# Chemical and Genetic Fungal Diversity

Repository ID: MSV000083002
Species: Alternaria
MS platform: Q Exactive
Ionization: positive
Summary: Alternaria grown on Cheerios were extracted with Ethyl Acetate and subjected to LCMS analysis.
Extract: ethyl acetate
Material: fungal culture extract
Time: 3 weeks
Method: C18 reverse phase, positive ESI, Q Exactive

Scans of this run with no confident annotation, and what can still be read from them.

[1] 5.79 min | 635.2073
> 40 %: 635.2065 [C32H36NaO12+ (precursor)]; 607.2134 [C31H36NaO11+ (CO lost)]. 10–40 %: 608.2169; 519.1974 [C28H32NaO8+ (C4H4O4 lost)]; 271.2050 [C19H27O+]; 253.1943 [C19H25+]; 69.0334 [C4H5O+]. ≤ 10 %: 547.1934; 529.1833; 491.2061; 437.1190 [C22H22NaO8+ (C10H14O4 lost)]; 431.3138; 419.1083 [C22H20NaO7+]; 418.1003; 413.3035; 390.1052; 355.2608; 155.0697.
Tentative composition C32H36NaO12+. Another ion of the same compound would help confirm this. (p = 0.77)

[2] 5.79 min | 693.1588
> 40 %: 348.0457; 298.1176; 284.1020; 228.1124; 217.0635; 130.0648 [C9H8N+]. 10–40 %: 283.0940; 270.1229; 266.0916; 256.1072; 199.0530; 141.0654 [C6H9N2O2+]. ≤ 10 %: 413.1588; 346.1209; 299.1216; 285.1049; 199.0839; 72.0442 [C3H6NO+].
Likely formula C32H32N6O6S3 ([M+H]+, ion C32H33N6O6S3+). Likely class: Indoles and derivatives. (p = 0.79)

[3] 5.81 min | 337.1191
> 40 %: 293.0568 [C15H14ClO4+ (C3H8 lost)]; 227.0100 [C10H8ClO4+ (C8H14 lost)]; 199.0152 [C9H8ClO3+ (C9H14O lost)]; 171.0202 [C8H8ClO2+ (C10H14O2 lost)]; 95.0853 [C7H11+]. 10–40 %: 319.1086 [C18H20ClO3+ (H2O lost)]; 319.0720; 275.0462 [C15H12ClO3+ (C3H10O lost)]; 263.0462 [C14H12ClO3+ (C4H10O lost)]; 258.0876; 247.0513 [C14H12ClO2+ (C4H10O2 lost)]; 239.0097 [C11H8ClO4+ (C7H14 lost)]; 237.0307 [C12H10ClO3+ (C6H12O lost)]; 225.0307 [C11H10ClO3+ (C7H12O lost)]; 219.0564 [C13H12ClO+ (C5H10O3 lost)]; 215.0100 [C9H8ClO4+ (C9H14 lost)]; 109.1009 [C8H13+]; 107.0853 [C8H11+].
Likely formula C18H21ClO4 ([M+H]+, ion C18H22ClO4+). (p = 0.83)
